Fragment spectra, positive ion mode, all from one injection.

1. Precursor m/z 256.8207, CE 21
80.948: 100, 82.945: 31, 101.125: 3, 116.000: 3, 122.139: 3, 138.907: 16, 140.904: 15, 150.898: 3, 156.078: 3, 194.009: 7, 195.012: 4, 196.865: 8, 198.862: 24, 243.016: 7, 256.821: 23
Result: Reads as inorganic or metal-containing ion. The spectrum may be mixed. RT 1.6 min.

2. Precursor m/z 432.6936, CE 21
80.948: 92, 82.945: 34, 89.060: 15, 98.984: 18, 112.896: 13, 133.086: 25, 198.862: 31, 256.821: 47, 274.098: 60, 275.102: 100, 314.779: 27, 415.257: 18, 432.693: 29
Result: Reads as inorganic or metal-containing ion. The spectrum may be mixed. RT 1.7 min.

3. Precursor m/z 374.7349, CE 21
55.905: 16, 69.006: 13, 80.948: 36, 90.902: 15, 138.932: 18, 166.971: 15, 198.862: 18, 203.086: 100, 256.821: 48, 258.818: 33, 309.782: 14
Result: Reads as inorganic or metal-containing ion. RT 1.5 min.

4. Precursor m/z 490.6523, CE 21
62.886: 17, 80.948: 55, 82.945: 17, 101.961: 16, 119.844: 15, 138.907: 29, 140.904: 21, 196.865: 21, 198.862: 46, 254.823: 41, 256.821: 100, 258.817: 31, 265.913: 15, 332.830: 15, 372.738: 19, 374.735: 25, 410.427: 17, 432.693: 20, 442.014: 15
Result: Reads as inorganic or metal-containing ion. RT 1.5 min.

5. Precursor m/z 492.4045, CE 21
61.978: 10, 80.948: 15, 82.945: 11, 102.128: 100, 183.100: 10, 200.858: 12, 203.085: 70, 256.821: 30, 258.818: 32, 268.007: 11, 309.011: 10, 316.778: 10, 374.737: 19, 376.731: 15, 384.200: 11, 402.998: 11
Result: Tentative composition C30H54NO4+. This scan alone may not settle the call. RT 1.6 min.

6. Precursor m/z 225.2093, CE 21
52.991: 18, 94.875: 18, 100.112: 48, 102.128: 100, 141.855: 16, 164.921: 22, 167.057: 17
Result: Unassigned. The spectrum may be mixed. RT 1.4 min.

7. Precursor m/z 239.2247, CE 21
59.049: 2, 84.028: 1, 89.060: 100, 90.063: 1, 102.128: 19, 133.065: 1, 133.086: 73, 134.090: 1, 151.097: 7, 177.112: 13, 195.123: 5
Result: No annotation. The spectrum may be mixed. RT 1.6 min.

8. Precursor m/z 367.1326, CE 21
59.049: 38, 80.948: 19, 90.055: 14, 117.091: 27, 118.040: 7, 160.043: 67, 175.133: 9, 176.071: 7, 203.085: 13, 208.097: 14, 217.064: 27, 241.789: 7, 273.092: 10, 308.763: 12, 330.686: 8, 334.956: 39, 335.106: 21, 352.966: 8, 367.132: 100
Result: C17H23N2O5S+; most likely C17H22N2O5S as [M+H]+. No structure assigned. RT 1.7 min.
Peak formulas, by exact mass: 367.132 C17H23N2O5S+ precursor; 335.106 C16H19N2O4S+ loss of CH4O; 208.097 C11H14NO3+; 176.071 C10H10NO2+; 175.133 C9H19O3+; 160.043 C6H10NO2S+; 117.091 C6H13O2+; 90.055 C3H8NO2+; 59.049 C3H7O+

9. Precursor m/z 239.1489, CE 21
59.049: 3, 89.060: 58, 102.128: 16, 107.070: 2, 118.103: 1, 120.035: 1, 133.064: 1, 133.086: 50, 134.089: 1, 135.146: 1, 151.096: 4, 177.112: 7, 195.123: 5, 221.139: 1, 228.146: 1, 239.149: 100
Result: [M+H]+ of C10H22O6, probably pentaethylene glycol, OCCOCCOCCOCCOCCO. Class: Organooxygen compounds. RT 1.7 min.
Peak formulas, by exact mass: 239.149 C10H23O6+ precursor; 195.123 C8H19O5+ loss of C2H4O; 177.112 C8H17O4+ (piece *CCOCCOCCOCCO); 151.096 C6H15O4+ (piece *OCCOCCOCCO); 133.086 C6H13O3+ (piece *CCOCCOCCO); 89.060 C4H9O2+ (piece *CCOCCO); 59.049 C3H7O+
Candidates for C10H22O6 [M+H]+, with the chance of each: pentaethylene glycol, OCCOCCOCCOCCOCCO, p=88%; something else, p=12%

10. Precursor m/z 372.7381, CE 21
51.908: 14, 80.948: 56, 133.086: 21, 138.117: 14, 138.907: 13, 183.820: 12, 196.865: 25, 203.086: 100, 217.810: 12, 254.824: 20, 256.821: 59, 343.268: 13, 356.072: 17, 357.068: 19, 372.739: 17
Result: Reads as inorganic or metal-containing ion. RT 1.7 min.

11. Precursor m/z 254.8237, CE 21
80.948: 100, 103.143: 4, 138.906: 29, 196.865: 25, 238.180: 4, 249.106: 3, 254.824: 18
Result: Reads as salt cluster ion (Cl4Na5+). RT 1.6 min.

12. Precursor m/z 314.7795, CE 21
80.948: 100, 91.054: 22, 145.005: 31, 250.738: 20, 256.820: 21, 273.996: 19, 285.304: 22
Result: Reads as inorganic or metal-containing ion. This scan alone may not settle the call. The spectrum may be mixed. RT 1.7 min.

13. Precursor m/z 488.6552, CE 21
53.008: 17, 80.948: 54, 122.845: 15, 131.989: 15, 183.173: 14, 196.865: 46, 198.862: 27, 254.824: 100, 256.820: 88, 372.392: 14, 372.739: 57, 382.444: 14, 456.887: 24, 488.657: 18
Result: Reads as inorganic or metal-containing ion. RT 1.6 min.

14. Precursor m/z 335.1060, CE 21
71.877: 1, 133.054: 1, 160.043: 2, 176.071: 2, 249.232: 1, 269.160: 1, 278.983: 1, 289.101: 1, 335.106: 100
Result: Tentatively Penicillin G, CC1(C)SC2C(NC(=O)Cc3ccccc3)C(=O)N2C1C(=O)O or a related isomer (C16H18N2O4S, [M+H]+). RT 1.6 min.
Peak formulas, by exact mass: 335.106 C16H19N2O4S+ precursor; 289.101 C15H17N2O2S+ loss of CH2O2; 176.071 C10H10NO2+; 160.043 C6H10NO2S+
Candidates for C16H18N2O4S [M+H]+, with the chance of each: Penicillin G, CC1(C)SC2C(NC(=O)Cc3ccccc3)C(=O)N2C1C(=O)O, p=61%; Cc1ccc(C(=O)NC2C(=O)N3C2SC(C)(C)C3C(=O)O)cc1, p=4%; something else, p=35%

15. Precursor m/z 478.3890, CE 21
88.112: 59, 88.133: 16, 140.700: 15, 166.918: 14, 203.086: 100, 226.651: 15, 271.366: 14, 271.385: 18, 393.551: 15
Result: Ion formula C29H52NO4+; adduct and structure open. This scan alone may not settle the call. RT 1.5 min.

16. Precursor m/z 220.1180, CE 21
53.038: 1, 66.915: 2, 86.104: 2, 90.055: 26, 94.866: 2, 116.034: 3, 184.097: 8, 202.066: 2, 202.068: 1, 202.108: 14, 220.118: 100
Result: [M+H]+ of C9H17NO5, probably pantothenic acid, CC(C)(CO)C(O)C(=O)NCCC(=O)O. RT 1.5 min.
Peak formulas, by exact mass: 220.118 C9H18NO5+ precursor; 202.108 C9H16NO4+ loss of H2O; 184.097 C9H14NO3+ loss of 2 H2O; 116.034 C4H6NO3+ (piece *C(=O)NCCC(=O)O); 90.055 C3H8NO2+; 53.038 C4H5+
Candidates for C9H17NO5 [M+H]+, with the chance of each: pantothenic acid, CC(C)(CO)C(O)C(=O)NCCC(=O)O, p=89%; something else, p=11%

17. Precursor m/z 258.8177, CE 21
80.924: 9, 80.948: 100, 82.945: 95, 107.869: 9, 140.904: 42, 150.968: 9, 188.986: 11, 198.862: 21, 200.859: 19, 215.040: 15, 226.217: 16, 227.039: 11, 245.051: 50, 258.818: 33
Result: Reads as inorganic or metal-containing ion. RT 1.6 min.

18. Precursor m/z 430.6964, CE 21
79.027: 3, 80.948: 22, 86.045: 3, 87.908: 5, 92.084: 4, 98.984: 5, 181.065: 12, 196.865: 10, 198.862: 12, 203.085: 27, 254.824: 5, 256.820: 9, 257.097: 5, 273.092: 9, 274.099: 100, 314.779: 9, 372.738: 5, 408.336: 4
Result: Reads as inorganic or metal-containing ion. This scan alone may not settle the call. The spectrum may be mixed. RT 1.7 min.

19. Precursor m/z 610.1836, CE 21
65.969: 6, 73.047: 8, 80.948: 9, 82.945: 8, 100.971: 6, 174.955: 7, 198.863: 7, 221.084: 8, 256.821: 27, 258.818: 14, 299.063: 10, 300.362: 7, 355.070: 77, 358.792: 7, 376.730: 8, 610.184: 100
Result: Reads as siloxane background ion. This scan alone may not settle the call. RT 1.6 min.

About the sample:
Source: Homo sapiens; human cytomegalovirus
Instrument: Thermo Orbitrap Exploris 240
Study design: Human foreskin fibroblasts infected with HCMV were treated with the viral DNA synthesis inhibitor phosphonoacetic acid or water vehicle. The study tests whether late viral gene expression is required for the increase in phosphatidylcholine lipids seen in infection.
This injection: method: positive mode, reversed phase C18; material: cultured primary fibroblast cells; strain: primary human foreskin fibroblasts (HFF); time: 72 hours post infection; treatment: HCMV infection with vehicle (water)
Dataset: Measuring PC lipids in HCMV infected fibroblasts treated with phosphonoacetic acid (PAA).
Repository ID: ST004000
